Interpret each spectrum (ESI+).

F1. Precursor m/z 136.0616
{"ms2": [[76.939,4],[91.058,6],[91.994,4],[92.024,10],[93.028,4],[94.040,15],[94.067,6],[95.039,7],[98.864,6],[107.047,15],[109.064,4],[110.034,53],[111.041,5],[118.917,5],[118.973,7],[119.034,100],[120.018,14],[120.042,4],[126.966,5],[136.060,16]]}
Composition C5H6N5+; not identified further. A better scan would help confirm this. Retention time: 22 s.
Peak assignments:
92.024 C4H2N3+
94.040 C4H4N3+
119.034 C5H3N4+

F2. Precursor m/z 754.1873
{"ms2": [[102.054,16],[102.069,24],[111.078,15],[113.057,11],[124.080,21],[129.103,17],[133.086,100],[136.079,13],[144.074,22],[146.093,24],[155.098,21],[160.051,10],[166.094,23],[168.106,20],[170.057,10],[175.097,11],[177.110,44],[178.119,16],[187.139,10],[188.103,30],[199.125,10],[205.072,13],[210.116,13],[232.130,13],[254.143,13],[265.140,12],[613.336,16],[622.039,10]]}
Fragments with one fitting formula: 129.103 C6H13N2O+, 102.054 C4H8NO2+. Retention time: 366 s.

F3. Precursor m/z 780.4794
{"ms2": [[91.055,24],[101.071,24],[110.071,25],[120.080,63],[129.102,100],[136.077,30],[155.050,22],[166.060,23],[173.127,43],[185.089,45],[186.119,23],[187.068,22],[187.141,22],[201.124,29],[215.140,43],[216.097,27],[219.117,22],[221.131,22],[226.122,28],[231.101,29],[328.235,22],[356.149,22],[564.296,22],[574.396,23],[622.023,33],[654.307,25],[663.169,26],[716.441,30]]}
Fragments with one fitting formula: 120.080 C8H10N+, 101.071 C4H9N2O+. Retention time: 404 s.

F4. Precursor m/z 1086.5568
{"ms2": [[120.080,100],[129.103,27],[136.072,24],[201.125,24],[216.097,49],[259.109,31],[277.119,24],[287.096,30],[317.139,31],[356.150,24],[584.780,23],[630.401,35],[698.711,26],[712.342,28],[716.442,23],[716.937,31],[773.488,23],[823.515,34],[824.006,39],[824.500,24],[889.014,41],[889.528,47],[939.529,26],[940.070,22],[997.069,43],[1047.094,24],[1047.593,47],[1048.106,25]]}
Fragments with one fitting formula: 129.103 C6H13N2O+, 120.080 C8H10N+. Retention time: 414 s.

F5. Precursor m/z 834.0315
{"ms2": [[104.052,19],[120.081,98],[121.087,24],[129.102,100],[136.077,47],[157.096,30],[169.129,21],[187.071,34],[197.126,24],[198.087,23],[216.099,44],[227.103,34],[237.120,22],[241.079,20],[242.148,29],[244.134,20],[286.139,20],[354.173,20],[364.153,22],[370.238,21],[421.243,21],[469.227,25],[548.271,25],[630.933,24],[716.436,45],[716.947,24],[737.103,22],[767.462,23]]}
Fragments with one fitting formula: 120.081 C8H10N+. Retention time: 417 s.

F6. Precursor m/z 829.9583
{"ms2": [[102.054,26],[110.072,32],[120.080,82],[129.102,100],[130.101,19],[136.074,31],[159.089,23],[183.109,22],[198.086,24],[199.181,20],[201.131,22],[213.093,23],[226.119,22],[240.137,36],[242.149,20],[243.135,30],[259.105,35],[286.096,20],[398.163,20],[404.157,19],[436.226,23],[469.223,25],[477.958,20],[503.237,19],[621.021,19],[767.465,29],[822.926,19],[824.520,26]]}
Fragments with one fitting formula: 120.080 C8H10N+, 102.054 C4H8NO2+. Retention time: 433 s.

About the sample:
Source: Homo sapiens
Mass spectrometer: maXis
Sample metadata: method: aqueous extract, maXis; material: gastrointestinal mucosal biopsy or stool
Project: Human dataset
Accession: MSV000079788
